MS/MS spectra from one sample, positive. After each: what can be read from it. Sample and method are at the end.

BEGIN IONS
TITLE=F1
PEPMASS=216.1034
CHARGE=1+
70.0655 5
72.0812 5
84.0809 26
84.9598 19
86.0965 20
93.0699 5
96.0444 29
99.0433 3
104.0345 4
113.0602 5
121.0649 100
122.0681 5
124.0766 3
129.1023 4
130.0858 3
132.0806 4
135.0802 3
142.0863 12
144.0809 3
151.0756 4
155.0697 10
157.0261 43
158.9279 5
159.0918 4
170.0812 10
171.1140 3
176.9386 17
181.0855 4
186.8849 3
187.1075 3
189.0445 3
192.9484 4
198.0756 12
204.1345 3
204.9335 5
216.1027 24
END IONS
Ion formula probably C13H14NO2+. This scan alone may not settle the call. Retention time: 60 s.
Peak formulas, by exact mass: m/z 70.0655 C4H8N+; m/z 84.0809 C5H10N+; m/z 93.0699 C7H9+; m/z 96.0444 C5H6NO+; m/z 113.0602 C6H9O2+; m/z 121.0649 C8H9O+ loss of C5H5NO; m/z 132.0806 C9H10N+ loss of C4H4O2; m/z 151.0756 C9H11O2+ loss of C4H3N; m/z 216.1027 C13H14NO2+ (precursor)

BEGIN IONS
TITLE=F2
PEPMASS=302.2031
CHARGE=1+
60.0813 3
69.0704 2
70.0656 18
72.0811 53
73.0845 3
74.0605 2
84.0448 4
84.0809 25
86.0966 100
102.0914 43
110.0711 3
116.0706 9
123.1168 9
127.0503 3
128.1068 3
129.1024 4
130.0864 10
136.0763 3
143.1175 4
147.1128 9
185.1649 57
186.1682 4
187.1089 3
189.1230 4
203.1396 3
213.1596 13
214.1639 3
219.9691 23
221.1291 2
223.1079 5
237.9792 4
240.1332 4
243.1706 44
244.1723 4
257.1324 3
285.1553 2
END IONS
Small ions: 86.0966 C5H12N+, 84.0809 C5H10N+, 72.0811 C4H10N+, 70.0656 C4H8N+. Possible markers: 86.0966 (leucine or isoleucine immonium), 84.0809 (lysine or pipecolate immonium), 70.0656 (proline immonium). Formula: undetermined. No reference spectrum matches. Retention time: 55 s.

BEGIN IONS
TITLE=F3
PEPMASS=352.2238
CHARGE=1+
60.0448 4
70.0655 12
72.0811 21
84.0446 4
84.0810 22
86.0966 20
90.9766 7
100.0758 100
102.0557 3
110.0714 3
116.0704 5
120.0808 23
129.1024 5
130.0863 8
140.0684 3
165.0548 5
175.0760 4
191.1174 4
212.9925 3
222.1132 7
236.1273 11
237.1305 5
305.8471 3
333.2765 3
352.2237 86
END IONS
Ion C18H30N3O4+, likely [M+H]+ of C18H29N3O4; structure open. This scan alone may not settle the call. Retention time: 61 s.
Peak formulas, by exact mass: m/z 70.0655 C4H8N+; m/z 72.0811 C4H10N+; m/z 84.0446 C4H6NO+; m/z 84.0810 C5H10N+; m/z 86.0966 C5H12N+; m/z 100.0758 C5H10NO+; m/z 116.0704 C5H10NO2+; m/z 120.0808 C8H10N+; m/z 129.1024 C6H13N2O+; m/z 130.0863 C6H12NO2+; m/z 165.0548 C9H9O3+; m/z 175.0760 C11H11O2+; m/z 222.1132 C12H16NO3+; m/z 236.1273 C13H18NO3+; m/z 352.2237 C18H30N3O4+ (precursor)
Chance of each structure for C18H29N3O4 [M+H]+: CC(=O)NCCCNCCCCNC(=O)CCc1ccc(O)c(O)c1 (in silico) (0.14); none of these (0.86)

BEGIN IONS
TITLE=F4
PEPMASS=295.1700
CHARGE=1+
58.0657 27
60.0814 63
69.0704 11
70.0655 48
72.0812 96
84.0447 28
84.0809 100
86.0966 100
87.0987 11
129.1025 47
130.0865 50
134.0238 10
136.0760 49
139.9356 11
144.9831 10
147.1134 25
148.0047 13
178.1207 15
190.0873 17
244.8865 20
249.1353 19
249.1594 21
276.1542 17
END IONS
Small ions: 86.0966 C5H12N+, 84.0809 C5H10N+, 84.0447 C4H6NO+, 72.0812 C4H10N+, 70.0655 C4H8N+, 69.0704 C5H9+, 60.0814 C3H10N+, 58.0657 C3H8N+. Possible markers: 86.0966 (leucine or isoleucine immonium), 84.0809 (lysine or pipecolate immonium), 84.0447 (glutamate or glutamine fragment). Formula: undetermined. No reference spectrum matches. Retention time: 52 s.

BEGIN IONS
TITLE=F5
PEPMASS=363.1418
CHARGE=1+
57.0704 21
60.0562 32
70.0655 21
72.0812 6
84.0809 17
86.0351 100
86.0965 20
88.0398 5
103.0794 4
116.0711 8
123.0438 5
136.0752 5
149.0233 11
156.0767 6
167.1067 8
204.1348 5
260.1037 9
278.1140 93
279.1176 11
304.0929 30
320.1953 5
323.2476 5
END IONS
Small ions: 116.0711 C5H10NO2+, 88.0398 C3H6NO2+, 86.0965 C5H12N+, 84.0809 C5H10N+, 72.0812 C4H10N+, 70.0655 C4H8N+, 57.0704 C4H9+. Possible markers: 86.0965 (leucine or isoleucine immonium), 84.0809 (lysine or pipecolate immonium), 70.0655 (proline immonium). Formula: undetermined. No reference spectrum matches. Retention time: 51 s.

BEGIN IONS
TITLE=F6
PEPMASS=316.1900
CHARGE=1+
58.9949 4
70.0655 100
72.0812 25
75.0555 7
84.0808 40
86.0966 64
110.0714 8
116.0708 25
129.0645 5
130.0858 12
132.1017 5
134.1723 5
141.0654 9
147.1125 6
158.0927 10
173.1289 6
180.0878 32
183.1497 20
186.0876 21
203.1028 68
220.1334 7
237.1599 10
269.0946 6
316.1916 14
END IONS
Small ions: 116.0708 C5H10NO2+, 86.0966 C5H12N+, 84.0808 C5H10N+, 75.0555 C2H7N2O+, 72.0812 C4H10N+, 70.0655 C4H8N+. Possible markers: 86.0966 (leucine or isoleucine immonium), 84.0808 (lysine or pipecolate immonium), 70.0655 (proline immonium). Formula: undetermined. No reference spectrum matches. Retention time: 53 s.

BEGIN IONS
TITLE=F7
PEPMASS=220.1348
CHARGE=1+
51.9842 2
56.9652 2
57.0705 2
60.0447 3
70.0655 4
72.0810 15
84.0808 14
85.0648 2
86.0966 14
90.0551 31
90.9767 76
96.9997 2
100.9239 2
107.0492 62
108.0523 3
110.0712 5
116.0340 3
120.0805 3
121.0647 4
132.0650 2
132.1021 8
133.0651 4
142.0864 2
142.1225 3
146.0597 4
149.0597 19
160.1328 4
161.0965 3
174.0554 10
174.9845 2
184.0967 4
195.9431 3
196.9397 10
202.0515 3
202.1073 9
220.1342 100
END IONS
Small ions: 90.0551 C3H8NO2+, 86.0966 C5H12N+, 84.0808 C5H10N+, 72.0810 C4H10N+. Possible markers: 86.0966 (leucine or isoleucine immonium), 84.0808 (lysine or pipecolate immonium). Formula: undetermined. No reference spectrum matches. Retention time: 48 s.

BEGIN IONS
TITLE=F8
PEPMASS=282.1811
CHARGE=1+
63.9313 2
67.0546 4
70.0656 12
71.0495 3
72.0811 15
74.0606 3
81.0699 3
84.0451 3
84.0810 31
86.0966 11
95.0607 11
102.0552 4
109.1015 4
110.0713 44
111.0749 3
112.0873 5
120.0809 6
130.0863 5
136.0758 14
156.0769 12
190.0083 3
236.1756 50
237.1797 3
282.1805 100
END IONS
Likely 3-(1H-imidazol-5-yl)-2-(octanoylamino)propanoic acid, CCCCCCCC(=O)NC(Cc1cnc[nH]1)C(=O)O or a close isomer (C14H23N3O3, [M+H]+). Likely class: Carboxylic acids and derivatives. Retention time: 59 s.
Peak formulas, by exact mass: m/z 67.0546 C5H7+; m/z 70.0656 C4H8N+; m/z 71.0495 C4H7O+; m/z 72.0811 C4H10N+; m/z 74.0606 C3H8NO+; m/z 81.0699 C6H9+; m/z 84.0451 C4H6NO+; m/z 84.0810 C5H10N+; m/z 86.0966 C5H12N+; m/z 95.0607 C5H7N2+; m/z 102.0552 C4H8NO2+; m/z 109.1015 C8H13+; m/z 110.0713 C5H8N3+; m/z 112.0873 C5H10N3+; m/z 120.0809 C8H10N+; m/z 130.0863 C6H12NO2+; m/z 136.0758 C8H10NO+; m/z 156.0769 C6H10N3O2+; m/z 236.1756 C13H22N3O+ loss of CH2O2; m/z 282.1805 C14H24N3O3+ (precursor)
Chance of each structure for C14H23N3O3 [M+H]+: 3-(1H-imidazol-5-yl)-2-(octanoylamino)propanoic acid, CCCCCCCC(=O)NC(Cc1cnc[nH]1)C(=O)O (0.21); none of these (0.79)

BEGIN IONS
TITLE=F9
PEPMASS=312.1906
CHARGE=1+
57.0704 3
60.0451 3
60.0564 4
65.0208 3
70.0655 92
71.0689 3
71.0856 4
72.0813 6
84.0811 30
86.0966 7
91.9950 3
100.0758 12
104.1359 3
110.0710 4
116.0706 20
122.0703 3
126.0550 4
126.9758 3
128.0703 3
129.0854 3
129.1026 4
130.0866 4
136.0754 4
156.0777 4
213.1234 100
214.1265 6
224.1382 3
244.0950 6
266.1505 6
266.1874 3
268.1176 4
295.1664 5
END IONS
Tentatively Val-pro-pro, CC(C)C(N)C(=O)N1CCCC1C(=O)N1CCCC1C(=O)O or a related isomer (C15H25N3O4, [M+H]+). Retention time: 57 s.
Peak formulas, by exact mass: m/z 70.0655 C4H8N+; m/z 71.0856 C5H11+; m/z 72.0813 C4H10N+; m/z 84.0811 C5H10N+; m/z 86.0966 C5H12N+; m/z 100.0758 C5H10NO+; m/z 110.0710 C5H8N3+; m/z 116.0706 C5H10NO2+; m/z 213.1234 C10H17N2O3+ loss of C5H9NO; m/z 266.1505 C13H20N3O3+ loss of C2H6O; m/z 295.1664 C15H23N2O4+ loss of NH3
Chance of each structure for C15H25N3O4 [M+H]+: Val-pro-pro, CC(C)C(N)C(=O)N1CCCC1C(=O)N1CCCC1C(=O)O (0.66); none of these (0.34)

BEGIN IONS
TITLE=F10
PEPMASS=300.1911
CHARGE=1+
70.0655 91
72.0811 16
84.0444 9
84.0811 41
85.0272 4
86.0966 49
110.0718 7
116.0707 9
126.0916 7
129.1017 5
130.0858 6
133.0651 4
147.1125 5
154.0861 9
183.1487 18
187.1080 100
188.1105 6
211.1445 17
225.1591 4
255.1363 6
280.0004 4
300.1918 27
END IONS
Ion C14H26N3O4+, likely [M+H]+ of C14H25N3O4; structure open. Retention time: 49 s.
Peak formulas, by exact mass: m/z 70.0655 C4H8N+; m/z 72.0811 C4H10N+; m/z 84.0444 C4H6NO+; m/z 84.0811 C5H10N+; m/z 86.0966 C5H12N+; m/z 110.0718 C5H8N3+; m/z 116.0707 C5H10NO2+; m/z 126.0916 C7H12NO+; m/z 129.1017 C6H13N2O+; m/z 130.0858 C6H12NO2+; m/z 133.0651 C9H9O+; m/z 147.1125 C6H15N2O2+; m/z 154.0861 C8H12NO2+; m/z 183.1487 C10H19N2O+; m/z 187.1080 C8H15N2O3+; m/z 211.1445 C11H19N2O2+ loss of C3H7NO2; m/z 225.1591 C12H21N2O2+ loss of C2H5NO2; m/z 300.1918 C14H26N3O4+ (precursor)
Chance of each structure for C14H25N3O4 [M+H]+: Ile-Pro-Ala, CCC(C)C(N)C(=O)N1CCCC1C(=O)NC(C)C(=O)O (0.16); Leu-Pro-Ala, CC(C)CC(N)C(=O)N1CCCC1C(=O)NC(C)C(=O)O (0.11); none of these (0.73)

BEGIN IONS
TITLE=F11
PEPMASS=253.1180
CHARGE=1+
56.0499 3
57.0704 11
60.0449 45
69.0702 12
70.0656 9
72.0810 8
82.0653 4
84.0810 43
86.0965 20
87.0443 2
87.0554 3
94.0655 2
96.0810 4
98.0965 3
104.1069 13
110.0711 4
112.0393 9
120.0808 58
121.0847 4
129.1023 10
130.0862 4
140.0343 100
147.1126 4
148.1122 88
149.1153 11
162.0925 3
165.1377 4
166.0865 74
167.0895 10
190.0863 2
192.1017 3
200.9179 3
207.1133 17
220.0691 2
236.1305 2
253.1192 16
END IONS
Tentatively Ser-phe, NC(CO)C(=O)NC(Cc1ccccc1)C(=O)O or a related isomer (C12H16N2O4, [M+H]+). Likely class: Carboxylic acids and derivatives. Retention time: 59 s.
Peak formulas, by exact mass: m/z 57.0704 C4H9+; m/z 60.0449 C2H6NO+; m/z 69.0702 C5H9+; m/z 70.0656 C4H8N+; m/z 72.0810 C4H10N+; m/z 82.0653 C5H8N+; m/z 84.0810 C5H10N+; m/z 86.0965 C5H12N+; m/z 112.0393 C5H6NO2+; m/z 120.0808 C8H10N+; m/z 129.1023 C6H13N2O+; m/z 140.0343 C6H6NO3+; m/z 148.1122 C10H14N+; m/z 165.1377 C10H17N2+ loss of C2O4; m/z 166.0865 C9H12NO2+ loss of C3H5NO2; m/z 207.1133 C11H15N2O2+ loss of CH2O2; m/z 253.1192 C12H17N2O4+ (precursor)
Chance of each structure for C12H16N2O4 [M+H]+: Ser-phe, NC(CO)C(=O)NC(Cc1ccccc1)C(=O)O (0.61); none of these (0.39)

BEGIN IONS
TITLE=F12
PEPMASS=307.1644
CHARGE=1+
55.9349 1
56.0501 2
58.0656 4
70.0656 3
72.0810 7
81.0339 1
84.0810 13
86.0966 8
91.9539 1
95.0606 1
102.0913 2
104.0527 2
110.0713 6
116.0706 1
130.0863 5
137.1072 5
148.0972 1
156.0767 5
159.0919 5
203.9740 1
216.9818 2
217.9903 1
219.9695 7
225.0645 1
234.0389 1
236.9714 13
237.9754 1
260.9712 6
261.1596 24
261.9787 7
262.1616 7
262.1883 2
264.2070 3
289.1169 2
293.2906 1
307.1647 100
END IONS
Ion formula probably C16H23N2O4+. This scan alone may not settle the call. Retention time: 52 s.
Peak formulas, by exact mass: m/z 56.0501 C3H6N+; m/z 58.0656 C3H8N+; m/z 70.0656 C4H8N+; m/z 72.0810 C4H10N+; m/z 81.0339 C5H5O+; m/z 84.0810 C5H10N+; m/z 86.0966 C5H12N+; m/z 95.0606 C5H7N2+; m/z 102.0913 C5H12NO+; m/z 116.0706 C5H10NO2+; m/z 130.0863 C6H12NO2+; m/z 137.1072 C8H13N2+; m/z 148.0972 C6H14NO3+; m/z 159.0919 C10H11N2+; m/z 261.1596 C15H21N2O2+ loss of CH2O2; m/z 307.1647 C16H23N2O4+ (precursor)

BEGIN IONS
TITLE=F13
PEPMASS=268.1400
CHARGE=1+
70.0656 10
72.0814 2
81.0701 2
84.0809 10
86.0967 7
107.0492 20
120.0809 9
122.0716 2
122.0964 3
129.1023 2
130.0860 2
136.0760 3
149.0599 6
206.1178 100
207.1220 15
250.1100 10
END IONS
Small ions: 120.0809 C8H10N+, 86.0967 C5H12N+, 84.0809 C5H10N+, 70.0656 C4H8N+. Formula: undetermined. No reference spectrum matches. Retention time: 51 s.

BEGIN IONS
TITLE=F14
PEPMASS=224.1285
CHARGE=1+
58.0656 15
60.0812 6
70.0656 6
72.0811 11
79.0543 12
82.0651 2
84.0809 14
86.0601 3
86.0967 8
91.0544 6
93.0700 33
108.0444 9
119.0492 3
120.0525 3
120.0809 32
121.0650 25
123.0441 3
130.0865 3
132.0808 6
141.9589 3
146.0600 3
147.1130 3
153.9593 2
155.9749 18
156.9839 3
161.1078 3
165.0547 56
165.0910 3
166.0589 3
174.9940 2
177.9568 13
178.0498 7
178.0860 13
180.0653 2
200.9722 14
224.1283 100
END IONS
Ion formula probably C12H18NO3+. Retention time: 50 s.
Peak formulas, by exact mass: m/z 58.0656 C3H8N+; m/z 60.0812 C3H10N+; m/z 70.0656 C4H8N+; m/z 72.0811 C4H10N+; m/z 79.0543 C6H7+; m/z 82.0651 C5H8N+; m/z 84.0809 C5H10N+; m/z 86.0601 C4H8NO+; m/z 86.0967 C5H12N+; m/z 91.0544 C7H7+; m/z 93.0700 C7H9+; m/z 108.0444 C6H6NO+; m/z 119.0492 C8H7O+; m/z 120.0809 C8H10N+; m/z 121.0650 C8H9O+; m/z 123.0441 C7H7O2+; m/z 130.0865 C6H12NO2+ loss of C6H6O; m/z 132.0808 C9H10N+ loss of C3H8O3; m/z 146.0600 C9H8NO+ loss of C3H10O2; m/z 165.0547 C9H9O3+ loss of C3H9N; m/z 165.0910 C10H13O2+ loss of C2H5NO; m/z 178.0860 C10H12NO2+ loss of C2H6O; m/z 180.0653 C9H10NO3+ loss of C3H8; m/z 224.1283 C12H18NO3+ (precursor)

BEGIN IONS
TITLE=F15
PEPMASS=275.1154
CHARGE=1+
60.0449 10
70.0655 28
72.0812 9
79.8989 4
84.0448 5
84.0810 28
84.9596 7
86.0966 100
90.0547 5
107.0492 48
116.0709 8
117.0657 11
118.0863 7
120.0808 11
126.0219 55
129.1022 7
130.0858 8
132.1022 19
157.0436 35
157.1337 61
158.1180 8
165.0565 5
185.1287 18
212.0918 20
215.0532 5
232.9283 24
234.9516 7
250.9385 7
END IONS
Small ions: 120.0808 C8H10N+, 118.0863 C5H12NO2+, 116.0709 C5H10NO2+, 90.0547 C3H8NO2+, 86.0966 C5H12N+, 84.0810 C5H10N+, 84.0448 C4H6NO+, 72.0812 C4H10N+, 70.0655 C4H8N+, 60.0449 C2H6NO+. Possible markers: 86.0966 (leucine or isoleucine immonium), 84.0810 (lysine or pipecolate immonium), 70.0655 (proline immonium). Formula candidates: C11H20N2O4P+ 0.11. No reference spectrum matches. Retention time: 48 s.

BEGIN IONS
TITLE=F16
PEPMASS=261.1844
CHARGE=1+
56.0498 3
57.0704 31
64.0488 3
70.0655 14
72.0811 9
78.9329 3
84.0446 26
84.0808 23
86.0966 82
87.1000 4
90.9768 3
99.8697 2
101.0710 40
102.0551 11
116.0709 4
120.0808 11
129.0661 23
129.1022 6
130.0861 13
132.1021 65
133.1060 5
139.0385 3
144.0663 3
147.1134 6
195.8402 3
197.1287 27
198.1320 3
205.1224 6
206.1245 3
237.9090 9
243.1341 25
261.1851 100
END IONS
Small ions: 86.0966 C5H12N+, 84.0808 C5H10N+, 72.0811 C4H10N+, 70.0655 C4H8N+, 57.0704 C4H9+. Possible markers: 86.0966 (leucine or isoleucine immonium), 84.0808 (lysine or pipecolate immonium), 70.0655 (proline immonium). Formula: undetermined. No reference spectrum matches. Retention time: 54 s.

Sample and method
Source: Mus musculus
Mass spectrometer: Q Exactive
Study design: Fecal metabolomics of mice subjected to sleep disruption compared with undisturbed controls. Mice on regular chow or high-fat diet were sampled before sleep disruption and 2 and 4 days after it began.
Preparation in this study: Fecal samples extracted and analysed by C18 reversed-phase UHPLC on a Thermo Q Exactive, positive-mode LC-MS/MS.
Material: feces
Medium: regular chow diet
Time: day 2 of sleep disruption
Treatment: control (no sleep disruption)
Latitude and longitude as deposited: 42.06 N, 87.67 W
Method: C18 RP UHPLC, Q Exactive, positive mode
Strain: C57BL/6N
Title: ONR MouseStudy
